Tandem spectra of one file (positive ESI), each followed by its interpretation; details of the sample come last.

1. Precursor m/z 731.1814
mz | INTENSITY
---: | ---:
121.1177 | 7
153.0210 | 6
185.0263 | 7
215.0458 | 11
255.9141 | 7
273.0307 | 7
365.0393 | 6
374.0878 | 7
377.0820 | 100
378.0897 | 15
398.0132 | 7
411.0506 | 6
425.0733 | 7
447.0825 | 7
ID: Tentative composition C32H36NaO18+. RT 263 s.
Peak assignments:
m/z 378.0897 C25H14O4+•
m/z 377.0820 C25H13O4+
m/z 215.0458 C14H8NaO+

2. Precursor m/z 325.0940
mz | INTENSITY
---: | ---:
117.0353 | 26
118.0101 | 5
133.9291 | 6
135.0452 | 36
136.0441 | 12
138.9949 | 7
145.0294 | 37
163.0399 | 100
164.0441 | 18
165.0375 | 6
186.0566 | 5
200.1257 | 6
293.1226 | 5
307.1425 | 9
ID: Tentative composition C15H17O8+. RT 298 s.
Peak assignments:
m/z 163.0399 C9H7O3+
m/z 145.0294 C9H5O2+

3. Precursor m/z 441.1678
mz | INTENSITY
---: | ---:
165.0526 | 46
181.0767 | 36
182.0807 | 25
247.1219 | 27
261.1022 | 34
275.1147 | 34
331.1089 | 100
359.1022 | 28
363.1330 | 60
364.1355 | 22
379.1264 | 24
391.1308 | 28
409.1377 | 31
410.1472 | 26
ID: Likely calcium adduct ion: CaC17H29N4O7+. RT 299 s.

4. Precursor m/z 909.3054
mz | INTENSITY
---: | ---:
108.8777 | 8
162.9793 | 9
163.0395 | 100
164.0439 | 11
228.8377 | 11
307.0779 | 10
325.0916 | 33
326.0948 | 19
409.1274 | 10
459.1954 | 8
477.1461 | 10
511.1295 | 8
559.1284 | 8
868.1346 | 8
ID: Tentative composition C42H53O22+. Another ion of the same compound would help confirm this. RT 303 s.
Peak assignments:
m/z 559.1284 C23H27O16+
m/z 511.1295 C19H27O16+
m/z 477.1461 C16H29O16+
m/z 459.1954 C32H27O3+
m/z 409.1274 C23H21O7+
m/z 326.0948 C22H14O3+•
m/z 325.0916 C15H17O8+
m/z 163.0395 C9H7O3+

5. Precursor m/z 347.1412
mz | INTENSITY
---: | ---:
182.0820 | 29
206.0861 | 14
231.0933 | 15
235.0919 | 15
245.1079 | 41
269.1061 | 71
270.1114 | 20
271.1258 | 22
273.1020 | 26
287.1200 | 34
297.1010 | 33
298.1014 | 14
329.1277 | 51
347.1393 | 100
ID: Tentative composition C21H19N2O3+. RT 317 s.

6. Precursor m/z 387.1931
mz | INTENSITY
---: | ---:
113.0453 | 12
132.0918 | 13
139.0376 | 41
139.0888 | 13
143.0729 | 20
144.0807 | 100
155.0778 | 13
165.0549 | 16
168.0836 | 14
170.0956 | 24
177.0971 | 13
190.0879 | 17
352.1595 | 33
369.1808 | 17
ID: Tentative composition C21H27N2O5+. RT 317 s.

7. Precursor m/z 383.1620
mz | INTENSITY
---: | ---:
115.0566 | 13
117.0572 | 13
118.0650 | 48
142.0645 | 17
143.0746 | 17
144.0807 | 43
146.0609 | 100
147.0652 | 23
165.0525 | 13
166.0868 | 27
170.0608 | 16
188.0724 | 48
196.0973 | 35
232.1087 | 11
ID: Tentative composition C21H23N2O5+. A better scan would help confirm this. RT 323 s.
Peak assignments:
m/z 232.1087 C14H16O3+•
m/z 196.0973 C10H14NO3+
m/z 170.0608 C11H8NO+
m/z 166.0868 C9H12NO2+
m/z 146.0609 C9H8NO+
m/z 144.0807 C10H10N+
m/z 142.0645 C10H8N+
m/z 118.0650 C8H8N+
m/z 117.0572 C8H7N+•
Structure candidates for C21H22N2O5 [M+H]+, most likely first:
0.13 CC1OC=C(C(=O)O)C2CC3c4[nH]c5ccccc5c4CC(C(=O)O)N3CC12
0.87 other

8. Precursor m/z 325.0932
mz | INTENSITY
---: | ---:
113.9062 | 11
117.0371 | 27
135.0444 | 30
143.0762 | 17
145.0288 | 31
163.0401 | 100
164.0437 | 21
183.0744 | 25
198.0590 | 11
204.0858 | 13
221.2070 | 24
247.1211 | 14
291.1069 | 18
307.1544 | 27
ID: Tentative composition C15H17O8+. Much of the strong signal is not assigned to this ion. RT 331 s.

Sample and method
Sample origin: Psychotria acuminata
Mass spectrometer: impact
Preparation in this study: Plant extracts analysed at 10x, 20x or 100x dilution by LC-MS/MS on a Bruker impact QTOF.
Sample metadata: material: plant extract; dose: 100x dilution
Study: Psychotria Plant Extracts
